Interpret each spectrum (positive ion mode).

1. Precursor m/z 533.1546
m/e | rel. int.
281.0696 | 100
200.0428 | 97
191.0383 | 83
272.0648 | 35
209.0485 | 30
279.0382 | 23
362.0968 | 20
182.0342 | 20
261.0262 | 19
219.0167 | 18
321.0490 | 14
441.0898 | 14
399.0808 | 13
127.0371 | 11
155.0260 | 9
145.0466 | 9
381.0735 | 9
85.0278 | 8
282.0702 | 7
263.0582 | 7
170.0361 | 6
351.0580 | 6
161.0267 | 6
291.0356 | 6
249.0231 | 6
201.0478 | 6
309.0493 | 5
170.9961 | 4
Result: Precursor loses C12H20O10 to 209.0485. Low-mass fragments fit 85.0278 C4H5O2+. Candidate ion formulas, none certain: C20H29N4O11S+ (97% of fragment height). Elutes at 18 s.

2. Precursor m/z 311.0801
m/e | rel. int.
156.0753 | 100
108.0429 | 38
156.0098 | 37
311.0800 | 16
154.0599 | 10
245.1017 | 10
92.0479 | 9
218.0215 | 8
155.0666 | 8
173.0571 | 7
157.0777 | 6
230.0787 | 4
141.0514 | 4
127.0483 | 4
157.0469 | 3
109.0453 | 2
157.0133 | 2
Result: Likely Sulfadimethoxine, COc1cc(NS(=O)(=O)c2ccc(N)cc2)nc(OC)n1 (C12H14N4O4S, [M+H]+). Class: Benzene and substituted derivatives. Elutes at 263 s.
Peak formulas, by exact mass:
311.0800: C12H15N4O4S+ (precursor)
245.1017: C12H13N4O2+
218.0215: C6H8N3O4S+ (piece *S(=O)(=O)Nc1cc(OC)nc(OC)n1)
156.0753: C6H10N3O2+ (piece *Nc1cc(OC)nc(OC)n1)
154.0599: C6H8N3O2+ (piece *Nc1cc(OC)nc(OC)n1)
108.0429: C4H4N4+•
Candidates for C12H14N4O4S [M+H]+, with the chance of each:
Sulfadimethoxine, COc1cc(NS(=O)(=O)c2ccc(N)cc2)nc(OC)n1 (79%)
sulphamoprine, COc1cc(OC)nc(NS(=O)(=O)c2ccc(N)cc2)n1 (9%)
Sulfadoxine, COc1ncnc(NS(=O)(=O)c2ccc(N)cc2)c1OC (5%)
not listed (7%)

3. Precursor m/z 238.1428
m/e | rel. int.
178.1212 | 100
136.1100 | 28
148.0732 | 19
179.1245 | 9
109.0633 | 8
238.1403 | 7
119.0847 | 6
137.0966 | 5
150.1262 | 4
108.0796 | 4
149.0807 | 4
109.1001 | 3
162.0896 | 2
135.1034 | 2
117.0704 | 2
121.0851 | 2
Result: Likely formula C13H19NO3 ([M+H]+, ion C13H20NO3+). Elutes at 326 s.
Peak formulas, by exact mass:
238.1403: C13H20NO3+ (precursor)
178.1212: C11H16NO+
150.1262: C10H16N+
137.0966: C9H13O+
119.0847: C9H11+
108.0796: C7H10N+

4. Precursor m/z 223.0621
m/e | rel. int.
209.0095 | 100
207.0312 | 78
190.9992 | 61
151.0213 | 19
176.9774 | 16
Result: Reads as metal adduct ion. Elutes at 328 s.

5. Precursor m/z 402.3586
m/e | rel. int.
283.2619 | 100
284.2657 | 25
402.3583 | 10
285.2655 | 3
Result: [M]+ of C23H48NO4; probably 2-hexadecanoyloxyethyl-bis(2-hydroxyethyl)-methylazanium, CCCCCCCCCCCCCCCC(=O)OCC[N+](C)(CCO)CCO or a near isomer. Elutes at 442 s.
Peak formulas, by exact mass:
402.3583: C23H48NO4+ (precursor)
283.2619: C18H35O2+
Candidates, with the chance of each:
2-hexadecanoyloxyethyl-bis(2-hydroxyethyl)-methylazanium, CCCCCCCCCCCCCCCC(=O)OCC[N+](C)(CCO)CCO as [M]+ (70%)
2-[2-[2-(methylamino)ethoxy]ethoxy]ethyl hexadecanoate, CCCCCCCCCCCCCCCC(=O)OCCOCCOCCNC as [M+H]+ (3%)
not listed (27%)

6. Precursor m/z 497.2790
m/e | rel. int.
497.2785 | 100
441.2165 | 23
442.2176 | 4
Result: Likely formula C28H43O4P ([M+Na]+, ion C28H43NaO4P+). Class: Organic phosphoric acids and derivatives. Another ion of the same compound would help confirm this. Elutes at 495 s.
Peak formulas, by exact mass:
497.2785: C28H43NaO4P+ (precursor)
441.2165: C24H35NaO4P+

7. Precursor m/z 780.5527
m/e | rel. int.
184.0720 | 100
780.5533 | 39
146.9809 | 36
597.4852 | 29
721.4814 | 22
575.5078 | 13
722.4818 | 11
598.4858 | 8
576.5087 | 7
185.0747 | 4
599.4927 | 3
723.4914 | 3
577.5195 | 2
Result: Best ion formula, uncertain: C42H80NNaO8P+. Class: Glycerophospholipids. Elutes at 529 s.
Peak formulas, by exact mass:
780.5533: C42H80NNaO8P+ (precursor)
722.4818: C39H72NaO8P+•
146.9809: C2H5NaO4P+

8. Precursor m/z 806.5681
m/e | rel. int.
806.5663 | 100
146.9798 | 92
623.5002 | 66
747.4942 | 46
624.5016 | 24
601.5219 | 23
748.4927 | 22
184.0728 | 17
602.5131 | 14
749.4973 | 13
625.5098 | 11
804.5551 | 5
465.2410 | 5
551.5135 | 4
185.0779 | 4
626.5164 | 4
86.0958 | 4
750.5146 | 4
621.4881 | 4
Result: Best ion formula, uncertain: C44H82NNaO8P+. Class: Glycerophospholipids. Elutes at 557 s.
Peak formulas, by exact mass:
806.5663: C44H82NNaO8P+ (precursor)
747.4942: C41H73NaO8P+
621.4881: C41H65O4+
86.0958: C5H12N+

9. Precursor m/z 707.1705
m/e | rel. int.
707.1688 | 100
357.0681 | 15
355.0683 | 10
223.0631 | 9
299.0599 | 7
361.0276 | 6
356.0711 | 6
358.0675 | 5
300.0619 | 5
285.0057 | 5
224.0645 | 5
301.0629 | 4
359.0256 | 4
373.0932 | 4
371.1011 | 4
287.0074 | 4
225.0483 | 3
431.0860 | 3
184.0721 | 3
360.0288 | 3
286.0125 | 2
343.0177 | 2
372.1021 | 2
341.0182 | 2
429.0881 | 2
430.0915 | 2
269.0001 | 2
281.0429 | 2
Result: Reads as siloxane background ion. This scan alone may not settle the call. Elutes at 602 s.

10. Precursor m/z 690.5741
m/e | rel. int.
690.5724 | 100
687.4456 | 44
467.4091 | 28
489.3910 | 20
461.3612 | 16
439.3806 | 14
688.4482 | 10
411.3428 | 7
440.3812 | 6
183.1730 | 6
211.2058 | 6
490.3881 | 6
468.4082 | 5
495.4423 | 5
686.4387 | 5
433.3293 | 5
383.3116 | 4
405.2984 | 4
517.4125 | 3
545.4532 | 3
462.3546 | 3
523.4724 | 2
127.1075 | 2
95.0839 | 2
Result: Composition C41H78NaO6+; not identified further. The selected precursor is its M+1 isotope peak. Elutes at 706 s.

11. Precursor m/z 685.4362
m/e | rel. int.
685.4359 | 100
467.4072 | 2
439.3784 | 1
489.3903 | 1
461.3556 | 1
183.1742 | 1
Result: Composition C42H63NaO4P+; not identified further. Another ion of the same compound would help confirm this. Elutes at 707 s.

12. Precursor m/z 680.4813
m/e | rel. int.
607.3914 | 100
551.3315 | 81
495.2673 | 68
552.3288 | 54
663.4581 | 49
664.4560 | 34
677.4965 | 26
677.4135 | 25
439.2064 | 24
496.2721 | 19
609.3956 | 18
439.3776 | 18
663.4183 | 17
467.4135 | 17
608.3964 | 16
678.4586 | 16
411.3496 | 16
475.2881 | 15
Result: Likely Tris(2,4-di-tert-butylphenyl)phosphate, CC(C)(C)c1ccc(OP(=O)(Oc2ccc(C(C)(C)C)cc2C(C)(C)C)Oc2ccc(C(C)(C)C)cc2C(C)(C)C)c(C(C)(C)C)c1 (C42H63O4P, [M+NH4]+). Elutes at 710 s.

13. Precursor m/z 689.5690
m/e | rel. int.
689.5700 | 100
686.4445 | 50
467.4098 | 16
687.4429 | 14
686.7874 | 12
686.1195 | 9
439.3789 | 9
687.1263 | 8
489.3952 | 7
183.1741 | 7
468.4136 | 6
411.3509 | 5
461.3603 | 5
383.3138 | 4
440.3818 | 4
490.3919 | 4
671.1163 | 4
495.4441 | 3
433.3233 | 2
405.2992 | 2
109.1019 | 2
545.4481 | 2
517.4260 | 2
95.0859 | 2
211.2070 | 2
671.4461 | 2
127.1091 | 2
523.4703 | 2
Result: Composition C41H78NaO6+; not identified further. Elutes at 710 s.

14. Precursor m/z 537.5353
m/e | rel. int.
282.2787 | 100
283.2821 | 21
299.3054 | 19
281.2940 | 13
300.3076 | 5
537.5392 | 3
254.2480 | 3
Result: Tentatively N-[2-(hexadecanoylamino)ethyl]hexadecanamide, CCCCCCCCCCCCCCCC(=O)NCCNC(=O)CCCCCCCCCCCCCCC or a related isomer (C34H68N2O2, [M+H]+). Class: Fatty Acyls. Elutes at 717 s.
Peak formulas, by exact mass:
537.5392: C34H69N2O2+ (precursor)
299.3054: C18H39N2O+
282.2787: C18H36NO+
281.2940: C18H37N2+
Candidates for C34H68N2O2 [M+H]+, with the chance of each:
N-[2-(hexadecanoylamino)ethyl]hexadecanamide, CCCCCCCCCCCCCCCC(=O)NCCNC(=O)CCCCCCCCCCCCCCC (68%)
not listed (32%)

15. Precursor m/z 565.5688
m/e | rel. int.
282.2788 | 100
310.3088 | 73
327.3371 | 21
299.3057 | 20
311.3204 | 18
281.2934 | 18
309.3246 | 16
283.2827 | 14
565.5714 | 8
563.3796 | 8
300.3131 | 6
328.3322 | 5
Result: [M+H]+ of C36H72N2O2; probably N-[2-(hexadecanoylamino)ethyl]octadecanamide, CCCCCCCCCCCCCCCCCC(=O)NCCNC(=O)CCCCCCCCCCCCCCC or a near isomer. Class: Fatty Acyls. Elutes at 784 s.
Peak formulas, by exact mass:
565.5714: C36H73N2O2+ (precursor)
327.3371: C20H43N2O+
310.3088: C20H40NO+
309.3246: C20H41N2+
299.3057: C18H39N2O+
282.2788: C18H36NO+
281.2934: C18H37N2+
Candidates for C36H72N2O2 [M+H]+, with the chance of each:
N-[2-(hexadecanoylamino)ethyl]octadecanamide, CCCCCCCCCCCCCCCCCC(=O)NCCNC(=O)CCCCCCCCCCCCCCC (73%)
not listed (27%)

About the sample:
Mass spectrometer: maXis
Study design: Untargeted LC-MS/MS metabolomics of commercial candy and confectionery products from the Global FoodOmics project. Each food item is extracted with ethanol and compared across product types; blanks and a standard mix are included.
Run details: run type: blank; method: C18 RP-UHPLC, positive mode, maXis Impact
Project: GFOP - Food - Plate23 candy complex
